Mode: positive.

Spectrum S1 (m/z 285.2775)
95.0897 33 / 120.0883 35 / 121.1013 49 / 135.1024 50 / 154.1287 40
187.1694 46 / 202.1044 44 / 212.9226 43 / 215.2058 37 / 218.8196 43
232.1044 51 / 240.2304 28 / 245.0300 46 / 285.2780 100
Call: Ion formula probably C18H37O2+. A better scan would help confirm this. Much of the strong signal is not assigned to this ion. Eluted at 5.6 min.

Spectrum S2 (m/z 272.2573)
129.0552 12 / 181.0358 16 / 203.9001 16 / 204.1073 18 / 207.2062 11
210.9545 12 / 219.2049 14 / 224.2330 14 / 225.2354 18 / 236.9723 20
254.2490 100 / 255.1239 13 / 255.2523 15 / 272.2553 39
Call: Ion formula probably C16H34NO2+. Much of the strong signal is not assigned to this ion. Eluted at 5.0 min.

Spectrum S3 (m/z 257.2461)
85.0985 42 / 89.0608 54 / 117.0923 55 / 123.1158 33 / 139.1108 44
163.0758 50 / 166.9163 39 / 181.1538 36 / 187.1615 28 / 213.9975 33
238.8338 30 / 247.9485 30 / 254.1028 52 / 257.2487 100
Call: Ion formula probably C16H33O2+. A better scan would help confirm this. Eluted at 5.4 min.

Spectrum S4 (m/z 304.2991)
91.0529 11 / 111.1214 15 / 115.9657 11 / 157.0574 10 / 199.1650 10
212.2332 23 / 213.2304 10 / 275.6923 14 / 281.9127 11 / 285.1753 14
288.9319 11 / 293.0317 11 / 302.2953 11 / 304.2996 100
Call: Composition C21H38N+; not identified further. A better scan would help confirm this. Eluted at 5.8 min.

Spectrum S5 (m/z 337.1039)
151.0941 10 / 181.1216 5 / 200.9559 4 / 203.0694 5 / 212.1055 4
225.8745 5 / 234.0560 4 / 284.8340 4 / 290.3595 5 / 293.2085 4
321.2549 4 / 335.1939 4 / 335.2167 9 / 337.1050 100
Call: Composition C18H18NaO5+; not identified further. Another ion of the same compound would help confirm this. Eluted at 5.6 min.

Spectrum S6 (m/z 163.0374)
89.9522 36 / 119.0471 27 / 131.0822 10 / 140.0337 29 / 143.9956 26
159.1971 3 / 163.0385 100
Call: Ion formula probably C9H7O3+. A better scan would help confirm this. Eluted at 5.4 min.

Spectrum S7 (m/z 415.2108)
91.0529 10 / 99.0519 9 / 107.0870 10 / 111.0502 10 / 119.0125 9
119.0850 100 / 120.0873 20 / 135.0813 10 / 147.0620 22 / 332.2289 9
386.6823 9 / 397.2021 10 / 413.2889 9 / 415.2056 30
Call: C24H31O6+; most likely C24H30O6 as [M+H]+. No structure assigned. A better scan would help confirm this. Estimated probability 0.75. Eluted at 5.4 min.
Peak assignments: 397.2021: C24H29O5+ | 135.0813: C9H11O+ | 119.0850: C9H11+ | 91.0529: C7H7+

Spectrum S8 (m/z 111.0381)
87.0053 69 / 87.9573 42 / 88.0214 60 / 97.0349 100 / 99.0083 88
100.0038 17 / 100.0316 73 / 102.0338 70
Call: Not annotated. Eluted at 5.6 min.

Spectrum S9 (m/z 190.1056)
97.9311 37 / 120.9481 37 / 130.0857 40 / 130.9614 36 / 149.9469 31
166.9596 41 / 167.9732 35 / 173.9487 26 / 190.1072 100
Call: Ion formula probably C8H16NO4+. A better scan would help confirm this. Eluted at 5.6 min.

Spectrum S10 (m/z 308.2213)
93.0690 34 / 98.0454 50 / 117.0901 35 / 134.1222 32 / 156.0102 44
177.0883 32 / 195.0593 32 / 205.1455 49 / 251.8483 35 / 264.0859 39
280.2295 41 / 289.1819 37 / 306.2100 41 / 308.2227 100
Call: Ion formula probably C18H30NO3+. A better scan would help confirm this. Much of the strong signal is not assigned to this ion. Eluted at 4.9 min.

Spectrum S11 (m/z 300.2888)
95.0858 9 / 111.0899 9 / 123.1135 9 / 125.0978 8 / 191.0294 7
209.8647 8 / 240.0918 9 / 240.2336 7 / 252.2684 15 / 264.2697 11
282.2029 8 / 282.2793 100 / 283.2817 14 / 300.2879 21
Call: C18H38NO2+; most likely C18H37NO2 as [M+H]+. No structure assigned. Estimated probability 0.90. Eluted at 5.6 min.
Peak assignments: 300.2879: precursor | 282.2793: C18H36NO+ | 264.2697: C18H34N+ | 252.2684: C17H34N+ | 240.2336: C15H30NO+ | 95.0858: C7H11+

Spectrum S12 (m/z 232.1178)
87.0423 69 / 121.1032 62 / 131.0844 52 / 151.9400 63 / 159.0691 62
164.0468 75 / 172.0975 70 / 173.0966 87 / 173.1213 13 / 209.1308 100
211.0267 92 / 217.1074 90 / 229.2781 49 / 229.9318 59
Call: Ion formula probably C10H18NO5+. The call may need more than this one scan. Eluted at 4.8 min.

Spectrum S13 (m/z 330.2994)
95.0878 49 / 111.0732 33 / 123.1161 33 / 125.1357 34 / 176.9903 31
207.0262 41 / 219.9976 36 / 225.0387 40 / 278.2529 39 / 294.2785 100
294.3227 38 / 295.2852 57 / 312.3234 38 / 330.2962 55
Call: Precursor loses HCl to 294.3227, 2 H2O to 294.2785. Eluted at 5.1 min.

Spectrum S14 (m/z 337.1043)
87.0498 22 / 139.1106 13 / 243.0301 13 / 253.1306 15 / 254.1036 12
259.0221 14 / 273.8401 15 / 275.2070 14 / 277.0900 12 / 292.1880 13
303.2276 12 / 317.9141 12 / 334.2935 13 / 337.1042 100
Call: Composition C18H18NaO5+; not identified further. Another ion of the same compound would help confirm this. Eluted at 5.6 min.

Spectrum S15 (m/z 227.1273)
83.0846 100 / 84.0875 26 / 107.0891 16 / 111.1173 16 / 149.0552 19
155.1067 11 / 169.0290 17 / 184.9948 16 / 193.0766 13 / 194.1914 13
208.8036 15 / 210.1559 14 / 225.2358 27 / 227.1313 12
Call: Ion formula probably C12H19O4+. A better scan would help confirm this. Much of the strong signal is not assigned to this ion. Eluted at 5.3 min.

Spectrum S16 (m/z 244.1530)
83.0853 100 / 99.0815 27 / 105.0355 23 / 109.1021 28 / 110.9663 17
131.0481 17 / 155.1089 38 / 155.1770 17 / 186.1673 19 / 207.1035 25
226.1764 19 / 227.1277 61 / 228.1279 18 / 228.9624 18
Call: Ion formula probably C12H22NO4+. A better scan would help confirm this. Estimated probability 0.76. Eluted at 5.3 min.
Peak assignments: 227.1277: C12H19O4+ | 131.0481: C9H7O+ | 109.1021: C8H13+ | 99.0815: C6H11O+ | 83.0853: C6H11+

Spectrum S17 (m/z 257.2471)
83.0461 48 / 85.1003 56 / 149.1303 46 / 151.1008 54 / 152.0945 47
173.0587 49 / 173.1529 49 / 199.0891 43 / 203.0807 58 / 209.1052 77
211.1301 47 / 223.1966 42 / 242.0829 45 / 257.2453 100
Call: Ion formula probably C16H33O2+. A better scan would help confirm this. Much of the strong signal is not assigned to this ion. Eluted at 5.6 min.

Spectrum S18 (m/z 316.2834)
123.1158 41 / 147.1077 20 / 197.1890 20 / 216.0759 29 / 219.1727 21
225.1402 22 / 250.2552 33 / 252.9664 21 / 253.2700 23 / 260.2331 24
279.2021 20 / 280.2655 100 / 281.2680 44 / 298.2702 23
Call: Ion formula probably C18H38NO3+. Much of the strong signal is not assigned to this ion. Eluted at 4.9 min.

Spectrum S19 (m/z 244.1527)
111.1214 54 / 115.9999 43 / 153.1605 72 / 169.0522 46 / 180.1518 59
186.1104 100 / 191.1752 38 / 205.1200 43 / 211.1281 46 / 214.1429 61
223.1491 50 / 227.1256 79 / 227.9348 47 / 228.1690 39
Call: Ion formula probably C12H22NO4+. A better scan would help confirm this. Much of the strong signal is not assigned to this ion. Eluted at 5.3 min.

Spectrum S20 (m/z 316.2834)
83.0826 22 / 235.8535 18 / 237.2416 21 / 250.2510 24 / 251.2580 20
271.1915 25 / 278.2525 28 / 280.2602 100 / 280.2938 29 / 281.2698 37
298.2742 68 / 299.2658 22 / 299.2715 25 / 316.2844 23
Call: Ion formula probably C18H38NO3+. Eluted at 4.9 min.

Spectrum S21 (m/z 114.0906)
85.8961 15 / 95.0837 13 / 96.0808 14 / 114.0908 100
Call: Composition C6H12NO+; not identified further. A better scan would help confirm this. Eluted at 4.9 min.

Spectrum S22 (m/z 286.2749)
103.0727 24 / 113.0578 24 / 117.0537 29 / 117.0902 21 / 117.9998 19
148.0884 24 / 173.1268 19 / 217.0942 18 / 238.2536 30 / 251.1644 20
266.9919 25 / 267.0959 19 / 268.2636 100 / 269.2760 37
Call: C17H36NO2+; most likely C17H35NO2 as [M+H]+. No structure assigned. Much of the strong signal is not assigned to this ion. Eluted at 5.3 min.

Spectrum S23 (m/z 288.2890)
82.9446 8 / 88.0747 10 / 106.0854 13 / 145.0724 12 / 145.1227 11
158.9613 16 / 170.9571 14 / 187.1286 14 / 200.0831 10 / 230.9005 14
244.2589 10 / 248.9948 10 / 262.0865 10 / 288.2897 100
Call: Small ions: 106.0854 C4H12NO2+, 88.0747 C4H10NO+. Eluted at 5.0 min.

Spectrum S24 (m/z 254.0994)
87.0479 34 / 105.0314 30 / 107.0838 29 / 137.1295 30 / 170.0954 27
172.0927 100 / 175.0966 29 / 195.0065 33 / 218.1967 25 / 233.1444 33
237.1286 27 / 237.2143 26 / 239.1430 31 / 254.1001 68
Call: Composition C10H17NNaO5+; not identified further. Another ion of the same compound would help confirm this. Eluted at 5.7 min.

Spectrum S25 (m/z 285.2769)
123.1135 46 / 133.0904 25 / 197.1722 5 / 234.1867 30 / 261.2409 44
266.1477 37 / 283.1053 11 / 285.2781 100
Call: Ion formula probably C18H37O2+. A better scan would help confirm this. Much of the strong signal is not assigned to this ion. Eluted at 5.7 min.

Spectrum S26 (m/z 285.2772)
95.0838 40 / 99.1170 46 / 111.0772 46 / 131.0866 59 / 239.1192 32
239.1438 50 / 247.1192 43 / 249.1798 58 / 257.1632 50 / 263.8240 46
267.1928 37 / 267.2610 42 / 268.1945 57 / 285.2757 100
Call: Ion formula probably C18H37O2+. A better scan would help confirm this. Much of the strong signal is not assigned to this ion. Eluted at 5.7 min.

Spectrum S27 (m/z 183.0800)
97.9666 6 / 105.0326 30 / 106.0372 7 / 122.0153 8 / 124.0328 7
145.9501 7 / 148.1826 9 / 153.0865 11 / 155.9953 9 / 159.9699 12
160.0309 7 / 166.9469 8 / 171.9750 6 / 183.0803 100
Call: Composition C13H11O+; not identified further. A better scan would help confirm this. Eluted at 5.1 min.

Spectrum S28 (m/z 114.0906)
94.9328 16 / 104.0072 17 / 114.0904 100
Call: Composition C6H12NO+; not identified further. A better scan would help confirm this. Eluted at 5.8 min.

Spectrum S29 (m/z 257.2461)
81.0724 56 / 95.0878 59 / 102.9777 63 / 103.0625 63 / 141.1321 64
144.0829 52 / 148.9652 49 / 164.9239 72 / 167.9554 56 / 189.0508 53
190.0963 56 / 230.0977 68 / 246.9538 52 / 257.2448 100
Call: Ion formula probably C16H33O2+. A better scan would help confirm this. Much of the strong signal is not assigned to this ion. Eluted at 5.2 min.

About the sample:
Organism or sample type: Homo sapiens
Mass spectrometer: maXis
Study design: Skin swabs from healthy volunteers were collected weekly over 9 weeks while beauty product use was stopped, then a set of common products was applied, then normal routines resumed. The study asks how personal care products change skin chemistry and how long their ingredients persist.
Time: week 0
Material: skin swab, Face
Method: C18 positive ESI, maXis Q-TOF
Clinical group: healthy
Treatment: personal products before study
Dataset: BP-Microbiome Skin samples 12 volunteers
Accession: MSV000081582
